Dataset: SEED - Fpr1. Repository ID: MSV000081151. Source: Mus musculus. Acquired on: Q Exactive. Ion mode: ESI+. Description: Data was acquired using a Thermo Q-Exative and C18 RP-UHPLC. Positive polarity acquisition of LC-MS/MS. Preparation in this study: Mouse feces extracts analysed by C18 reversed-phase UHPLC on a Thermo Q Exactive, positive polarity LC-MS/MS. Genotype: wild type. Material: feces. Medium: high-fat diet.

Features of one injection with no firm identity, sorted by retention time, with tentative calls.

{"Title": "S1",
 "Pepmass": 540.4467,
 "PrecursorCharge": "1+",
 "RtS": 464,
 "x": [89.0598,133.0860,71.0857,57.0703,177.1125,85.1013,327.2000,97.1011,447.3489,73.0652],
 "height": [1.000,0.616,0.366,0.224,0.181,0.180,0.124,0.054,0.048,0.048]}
Tentatively CCCCCCCCCCCCCCOCCOCCOCCOCCOCCOCCOCCO or a related isomer (C28H58O8, [M+NH4]+). Likely class: Organooxygen compounds. (p = 0.61).
Chance of each structure for C28H58O8 [M+NH4]+: CCCCCCCCCCCCCCOCCOCCOCCOCCOCCOCCOCCO (61%); not listed (39%)
Peak formulas, by exact mass: 57.0703 C4H9+; 71.0857 C5H11+; 73.0652 C4H9O+; 85.1013 C6H13+; 97.1011 C7H13+

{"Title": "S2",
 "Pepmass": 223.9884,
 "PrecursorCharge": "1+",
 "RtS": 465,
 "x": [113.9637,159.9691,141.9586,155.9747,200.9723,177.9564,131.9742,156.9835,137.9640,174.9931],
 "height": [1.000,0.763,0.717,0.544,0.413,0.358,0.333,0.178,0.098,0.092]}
Reads as inorganic or metal-containing ion. (p = 0.80)

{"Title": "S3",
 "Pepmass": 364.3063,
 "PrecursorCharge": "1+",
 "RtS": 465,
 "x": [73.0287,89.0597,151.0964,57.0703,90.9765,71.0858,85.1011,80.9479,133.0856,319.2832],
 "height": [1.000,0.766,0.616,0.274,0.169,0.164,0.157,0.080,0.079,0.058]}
Likely 2-[2-(2-dodecoxyethoxy)ethoxy]ethyl formate, CCCCCCCCCCCCOCCOCCOCCOC=O or a close isomer (C19H38O5, [M+NH4]+). (p = 0.72).
Chance of each structure for C19H38O5 [M+NH4]+: 2-[2-(2-dodecoxyethoxy)ethoxy]ethyl formate, CCCCCCCCCCCCOCCOCCOCCOC=O (72%); not listed (28%)
Peak formulas, by exact mass: 57.0703 C4H9+; 71.0858 C5H11+; 73.0287 C3H5O2+; 85.1011 C6H13+; 151.0964 C6H15O4+; 319.2832 C18H39O4+ (CH3NO lost)

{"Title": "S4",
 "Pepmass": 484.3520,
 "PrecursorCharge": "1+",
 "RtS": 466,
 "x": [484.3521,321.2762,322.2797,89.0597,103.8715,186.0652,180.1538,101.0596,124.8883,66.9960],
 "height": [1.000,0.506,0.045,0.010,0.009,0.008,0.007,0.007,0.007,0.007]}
Tentative composition C25H52NNaO4P+. This scan alone may not settle the call.

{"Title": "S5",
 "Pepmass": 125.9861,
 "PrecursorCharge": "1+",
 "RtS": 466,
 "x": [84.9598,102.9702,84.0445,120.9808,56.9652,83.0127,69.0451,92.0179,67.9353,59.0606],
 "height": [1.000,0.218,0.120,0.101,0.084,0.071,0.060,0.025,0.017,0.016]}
Probably not a sample metabolite as such: calcium adduct ion, CaC3H4NO2+. (p = 0.65)

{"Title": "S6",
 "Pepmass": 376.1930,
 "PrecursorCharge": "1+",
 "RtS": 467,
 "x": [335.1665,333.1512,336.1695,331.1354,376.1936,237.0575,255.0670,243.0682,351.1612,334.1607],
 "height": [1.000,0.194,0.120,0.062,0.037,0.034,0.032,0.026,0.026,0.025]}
Tentative formulas, best first: C21H30NO3S+ (score 0.09, explains 65%). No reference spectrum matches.

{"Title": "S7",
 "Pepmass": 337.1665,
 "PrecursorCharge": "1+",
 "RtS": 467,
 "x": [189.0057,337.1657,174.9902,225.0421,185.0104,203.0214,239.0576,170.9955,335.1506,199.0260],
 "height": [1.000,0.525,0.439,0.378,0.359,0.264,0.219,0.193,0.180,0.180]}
Reads as metal adduct ion. (p = 0.88)

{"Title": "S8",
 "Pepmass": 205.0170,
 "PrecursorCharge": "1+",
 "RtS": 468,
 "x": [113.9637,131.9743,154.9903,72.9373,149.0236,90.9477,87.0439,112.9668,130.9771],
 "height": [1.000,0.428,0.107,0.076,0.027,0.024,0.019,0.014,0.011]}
Reads as inorganic or metal-containing ion. (p = 0.80)

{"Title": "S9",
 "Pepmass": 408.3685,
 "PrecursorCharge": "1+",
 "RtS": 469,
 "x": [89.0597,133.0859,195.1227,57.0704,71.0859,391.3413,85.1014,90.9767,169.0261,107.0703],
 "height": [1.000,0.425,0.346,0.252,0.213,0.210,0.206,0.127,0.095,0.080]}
Tentatively 2-[2-[2-(2-tetradecoxyethoxy)ethoxy]ethoxy]ethanol, CCCCCCCCCCCCCCOCCOCCOCCOCCO or a related isomer (C22H46O5, [M+NH4]+). (p = 0.69).
Chance of each structure for C22H46O5 [M+NH4]+: 2-[2-[2-(2-tetradecoxyethoxy)ethoxy]ethoxy]ethanol, CCCCCCCCCCCCCCOCCOCCOCCOCCO (69%); not listed (31%)
Peak formulas, by exact mass: 57.0704 C4H9+; 71.0859 C5H11+; 85.1014 C6H13+; 107.0703 C4H11O3+; 195.1227 C8H19O5+; 391.3413 C22H47O5+ (NH3 lost)

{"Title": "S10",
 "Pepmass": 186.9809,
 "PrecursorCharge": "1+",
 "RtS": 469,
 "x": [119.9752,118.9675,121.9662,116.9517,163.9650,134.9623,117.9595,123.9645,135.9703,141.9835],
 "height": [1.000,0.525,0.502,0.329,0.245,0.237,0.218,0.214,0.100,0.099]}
Reads as inorganic or metal-containing ion. (p = 0.80)

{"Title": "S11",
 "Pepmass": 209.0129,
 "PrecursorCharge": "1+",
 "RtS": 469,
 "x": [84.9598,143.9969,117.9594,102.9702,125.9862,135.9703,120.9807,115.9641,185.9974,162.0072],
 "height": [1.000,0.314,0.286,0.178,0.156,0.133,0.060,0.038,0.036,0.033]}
Reads as inorganic or metal-containing ion. (p = 0.80)

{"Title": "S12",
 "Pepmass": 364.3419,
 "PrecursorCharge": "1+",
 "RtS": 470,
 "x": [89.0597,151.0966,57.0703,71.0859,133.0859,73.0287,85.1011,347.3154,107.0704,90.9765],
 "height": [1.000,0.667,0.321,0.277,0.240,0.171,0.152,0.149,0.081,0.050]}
Likely 2-[2-(2-tetradecoxyethoxy)ethoxy]ethanol, CCCCCCCCCCCCCCOCCOCCOCCO or a close isomer (C20H42O4, [M+NH4]+). Likely class: Organooxygen compounds. (p = 0.71).
Chance of each structure for C20H42O4 [M+NH4]+: 2-[2-(2-tetradecoxyethoxy)ethoxy]ethanol, CCCCCCCCCCCCCCOCCOCCOCCO (71%); not listed (29%)
Peak formulas, by exact mass: 57.0703 C4H9+; 71.0859 C5H11+; 73.0287 C3H5O2+; 85.1011 C6H13+; 107.0704 C4H11O3+; 151.0966 C6H15O4+; 347.3154 C20H43O4+ (NH3 lost)

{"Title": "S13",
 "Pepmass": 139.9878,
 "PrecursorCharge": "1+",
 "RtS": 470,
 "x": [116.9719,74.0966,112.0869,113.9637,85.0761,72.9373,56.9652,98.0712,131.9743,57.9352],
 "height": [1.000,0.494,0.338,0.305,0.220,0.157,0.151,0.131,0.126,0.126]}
Reads as inorganic or metal-containing ion. This scan alone may not settle the call. (p = 0.78)

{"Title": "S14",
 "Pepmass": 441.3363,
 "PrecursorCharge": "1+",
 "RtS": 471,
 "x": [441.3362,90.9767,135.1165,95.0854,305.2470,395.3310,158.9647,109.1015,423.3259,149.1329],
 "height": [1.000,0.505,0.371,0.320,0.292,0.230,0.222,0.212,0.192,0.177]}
The ion is C29H45O3+. Likely class: Steroids and steroid derivatives. (p = 1.00).
Peak formulas, by exact mass: 95.0854 C7H11+; 109.1015 C8H13+; 135.1165 C10H15+; 149.1329 C11H17+; 305.2470 C20H33O2+; 395.3310 C28H43O+ (CH2O2 lost); 423.3259 C29H43O2+ (H2O lost); 441.3362 C29H45O3+ (precursor)

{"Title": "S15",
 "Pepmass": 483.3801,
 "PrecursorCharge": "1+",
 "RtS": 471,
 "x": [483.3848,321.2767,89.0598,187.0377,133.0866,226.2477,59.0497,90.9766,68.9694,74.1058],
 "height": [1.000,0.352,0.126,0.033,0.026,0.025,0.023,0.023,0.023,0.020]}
Low-mass fragments fit 133.0866 C6H13O3+, 89.0598 C4H9O2+, 59.0497 C3H7O+. Often a marker: 89.0598 (polyethylene glycol unit); isomers are possible. Formula: undetermined. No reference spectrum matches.

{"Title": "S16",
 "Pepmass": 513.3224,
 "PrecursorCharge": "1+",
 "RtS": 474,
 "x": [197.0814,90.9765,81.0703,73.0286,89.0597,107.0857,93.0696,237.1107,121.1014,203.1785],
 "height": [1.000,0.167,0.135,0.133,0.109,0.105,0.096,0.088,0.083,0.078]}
Tentative composition C31H45O6+. This scan alone may not settle the call. (p = 0.74).
Peak formulas, by exact mass: 73.0286 C3H5O2+; 81.0703 C6H9+; 93.0696 C7H9+; 107.0857 C8H11+; 121.1014 C9H13+; 197.0814 C10H13O4+; 203.1785 C15H23+

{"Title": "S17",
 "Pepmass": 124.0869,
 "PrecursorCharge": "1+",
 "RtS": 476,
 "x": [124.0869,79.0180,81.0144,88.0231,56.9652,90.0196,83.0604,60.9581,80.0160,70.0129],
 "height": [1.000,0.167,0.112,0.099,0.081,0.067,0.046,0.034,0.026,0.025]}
Tentative composition C6H10N3+.

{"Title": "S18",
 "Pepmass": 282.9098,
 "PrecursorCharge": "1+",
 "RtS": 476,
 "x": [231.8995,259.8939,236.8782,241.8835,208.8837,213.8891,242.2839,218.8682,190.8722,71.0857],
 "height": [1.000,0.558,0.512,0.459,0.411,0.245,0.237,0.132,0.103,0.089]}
Reads as inorganic or metal-containing ion. (p = 0.80)

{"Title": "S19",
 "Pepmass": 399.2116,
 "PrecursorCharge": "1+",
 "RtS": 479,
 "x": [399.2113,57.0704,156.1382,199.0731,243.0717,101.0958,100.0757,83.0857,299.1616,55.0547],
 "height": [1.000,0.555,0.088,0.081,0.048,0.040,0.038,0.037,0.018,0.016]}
Low-mass fragments fit 156.1382 C9H18NO+, 101.0958 C6H13O+, 100.0757 C5H10NO+, 83.0857 C6H11+, 57.0704 C4H9+. Formula: undetermined. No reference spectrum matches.

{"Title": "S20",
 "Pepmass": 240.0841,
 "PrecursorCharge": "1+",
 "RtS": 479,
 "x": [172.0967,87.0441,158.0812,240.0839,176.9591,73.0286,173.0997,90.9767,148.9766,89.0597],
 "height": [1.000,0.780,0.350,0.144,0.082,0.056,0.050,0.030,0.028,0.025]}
C9H15NNaO5+; most likely C9H15NO5 as [M+Na]+. No structure assigned. This ion alone may not settle the call. (p = 0.75).
Peak formulas, by exact mass: 73.0286 C3H5O2+; 87.0441 C4H7O2+; 158.0812 C7H12NO3+ (C2H3NaO2 lost); 172.0967 C8H14NO3+ (CHNaO2 lost); 240.0839 C9H15NNaO5+ (precursor)

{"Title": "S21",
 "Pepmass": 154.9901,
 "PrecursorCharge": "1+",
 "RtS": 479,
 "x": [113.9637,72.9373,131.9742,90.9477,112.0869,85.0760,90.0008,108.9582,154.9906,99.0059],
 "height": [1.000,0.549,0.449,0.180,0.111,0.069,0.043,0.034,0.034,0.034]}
Reads as inorganic or metal-containing ion. (p = 0.80)

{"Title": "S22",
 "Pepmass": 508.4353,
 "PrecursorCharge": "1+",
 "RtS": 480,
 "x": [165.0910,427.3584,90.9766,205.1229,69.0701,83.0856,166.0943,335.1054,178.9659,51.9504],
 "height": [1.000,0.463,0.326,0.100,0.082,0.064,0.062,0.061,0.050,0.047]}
Low-mass fragments fit 83.0856 C6H11+, 69.0701 C5H9+. Formula: undetermined. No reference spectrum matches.

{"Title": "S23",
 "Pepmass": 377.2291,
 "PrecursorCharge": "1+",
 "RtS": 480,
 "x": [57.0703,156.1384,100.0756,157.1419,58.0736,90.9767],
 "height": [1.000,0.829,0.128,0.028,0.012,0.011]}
Low-mass fragments fit 156.1384 C9H18NO+, 100.0756 C5H10NO+, 57.0703 C4H9+. Tentative formulas, best first: C17H33N2O7+ (score 0.12, explains 86%). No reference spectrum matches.

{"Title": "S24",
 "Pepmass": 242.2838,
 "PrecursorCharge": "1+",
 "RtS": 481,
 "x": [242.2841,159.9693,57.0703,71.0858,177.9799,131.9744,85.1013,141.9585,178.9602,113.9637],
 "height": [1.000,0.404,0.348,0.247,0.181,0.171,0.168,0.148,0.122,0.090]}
The ion is C16H36N+. This scan alone may not settle the call.

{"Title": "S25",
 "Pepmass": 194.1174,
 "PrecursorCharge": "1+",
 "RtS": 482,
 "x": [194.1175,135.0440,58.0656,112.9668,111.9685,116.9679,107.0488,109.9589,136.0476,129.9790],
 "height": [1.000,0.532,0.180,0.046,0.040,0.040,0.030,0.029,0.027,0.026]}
Tentative composition C11H16NO2+. This scan alone may not settle the call. (p = 0.86).
Chance of each structure for C11H16NO2 [M]+: (4-carboxyphenyl)methyl-trimethylazanium, C[N+](C)(C)Cc1ccc(C(=O)O)cc1 (21%); (3-carboxyphenyl)methyl-trimethylazanium, C[N+](C)(C)Cc1cccc(C(=O)O)c1 (3%); not listed (76%)
Peak formulas, by exact mass: 58.0656 C3H8N+; 107.0488 C7H7O+ (C4H9NO lost); 135.0440 C8H7O2+ (C3H9N lost); 194.1175 C11H16NO2+ (precursor)

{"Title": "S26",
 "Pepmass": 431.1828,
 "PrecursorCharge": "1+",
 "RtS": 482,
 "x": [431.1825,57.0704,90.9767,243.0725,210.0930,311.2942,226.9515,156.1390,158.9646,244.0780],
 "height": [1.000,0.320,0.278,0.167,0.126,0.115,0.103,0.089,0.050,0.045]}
[M+Na]+ of C18H36N2O2S3; best candidate, uncertain: S-(dibutylcarbamoyldisulfanyl) N,N-dibutylcarbamothioate, CCCCN(CCCC)C(=O)SSSC(=O)N(CCCC)CCCC. This ion alone may not settle the call. (p = 0.60).
Peak formulas, by exact mass: 57.0704 C4H9+; 156.1390 C9H18NO+; 210.0930 C9H17NNaOS+; 431.1825 C18H36N2NaO2S3+ (precursor)

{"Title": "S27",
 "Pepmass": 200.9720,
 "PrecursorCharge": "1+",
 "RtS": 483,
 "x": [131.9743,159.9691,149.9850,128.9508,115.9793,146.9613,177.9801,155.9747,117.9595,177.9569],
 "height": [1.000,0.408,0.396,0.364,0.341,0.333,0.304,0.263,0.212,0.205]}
Probably not a sample metabolite as such: iron adduct ion, FeC5H7NO4+. (p = 0.97)

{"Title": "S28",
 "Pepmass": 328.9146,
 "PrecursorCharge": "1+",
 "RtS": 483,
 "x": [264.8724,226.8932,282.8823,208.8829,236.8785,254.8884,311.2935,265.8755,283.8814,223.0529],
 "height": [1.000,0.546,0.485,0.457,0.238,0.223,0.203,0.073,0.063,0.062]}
Reads as inorganic or metal-containing ion. (p = 0.80)

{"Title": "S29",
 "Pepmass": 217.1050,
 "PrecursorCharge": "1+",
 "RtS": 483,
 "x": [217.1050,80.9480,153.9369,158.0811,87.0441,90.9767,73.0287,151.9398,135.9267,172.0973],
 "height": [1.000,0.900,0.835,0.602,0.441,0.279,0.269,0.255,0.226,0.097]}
Reads as inorganic or metal-containing ion. This scan alone may not settle the call. (p = 0.78)

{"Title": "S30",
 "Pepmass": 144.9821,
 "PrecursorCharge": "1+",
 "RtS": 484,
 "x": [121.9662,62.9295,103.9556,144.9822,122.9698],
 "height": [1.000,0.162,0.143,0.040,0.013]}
Reads as inorganic or metal-containing ion. (p = 0.80)

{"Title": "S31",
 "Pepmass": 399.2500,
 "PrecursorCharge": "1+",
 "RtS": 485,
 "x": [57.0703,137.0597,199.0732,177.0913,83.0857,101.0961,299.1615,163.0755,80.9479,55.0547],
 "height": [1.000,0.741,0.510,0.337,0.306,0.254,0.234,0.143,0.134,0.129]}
[M+H]+ of C18H39O7P, probably Tri(butoxyethyl)phosphate, CCCCOCCOP(=O)(OCCOCCCC)OCCOCCCC. Likely class: Organic phosphoric acids and derivatives. This scan alone may not settle the call. (p = 0.89).
Chance of each structure for C18H39O7P [M+H]+: Tri(butoxyethyl)phosphate, CCCCOCCOP(=O)(OCCOCCCC)OCCOCCCC (89%); not listed (11%)
Peak formulas, by exact mass: 55.0547 C4H7+; 57.0703 C4H9+ (piece *CCCC); 83.0857 C6H11+; 101.0961 C6H13O+ (piece *CCOCCCC); 137.0597 C8H9O2+; 163.0755 C10H11O2+; 177.0913 C11H13O2+; 199.0732 C6H16O5P+; 299.1615 C12H28O6P+ (piece *OP(=O)(OCCOCCCC)OCCOCCCC)

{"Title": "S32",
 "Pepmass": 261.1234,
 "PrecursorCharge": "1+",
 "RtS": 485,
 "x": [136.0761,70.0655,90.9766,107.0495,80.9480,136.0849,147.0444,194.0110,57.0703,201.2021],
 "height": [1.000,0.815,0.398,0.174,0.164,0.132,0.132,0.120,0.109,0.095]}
Low-mass fragments fit 136.0761 C8H10NO+, 107.0495 C7H7O+, 70.0655 C4H8N+, 57.0703 C4H9+. Often a marker: 136.0761 (tyrosine immonium), 70.0655 (proline immonium); isomers are possible. Formula: undetermined. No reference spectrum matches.

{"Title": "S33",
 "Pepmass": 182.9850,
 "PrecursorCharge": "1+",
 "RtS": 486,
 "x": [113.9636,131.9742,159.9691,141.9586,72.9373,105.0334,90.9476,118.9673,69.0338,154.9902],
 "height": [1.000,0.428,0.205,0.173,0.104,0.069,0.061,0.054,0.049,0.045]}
Reads as inorganic or metal-containing ion. (p = 0.80)

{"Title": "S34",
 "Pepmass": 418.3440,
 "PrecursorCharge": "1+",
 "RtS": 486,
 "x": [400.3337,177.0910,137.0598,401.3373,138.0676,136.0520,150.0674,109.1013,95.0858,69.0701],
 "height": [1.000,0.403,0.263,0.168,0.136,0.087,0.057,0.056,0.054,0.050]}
Mass differences fit H2O to 400.3337. Tentative formulas, best first: C25H44N3O2+ (score 0.58, explains 90%). Top candidate: [M+H]+ of C25H43N3O2. Under C25H44N3O2+: fragment formulas: 400.3337 C25H42N3O+, 177.0910 C11H13O2+, 137.0598 C8H9O2+, 109.1013 C8H13+, 95.0858 C7H11+, 69.0701 C5H9+. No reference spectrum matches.
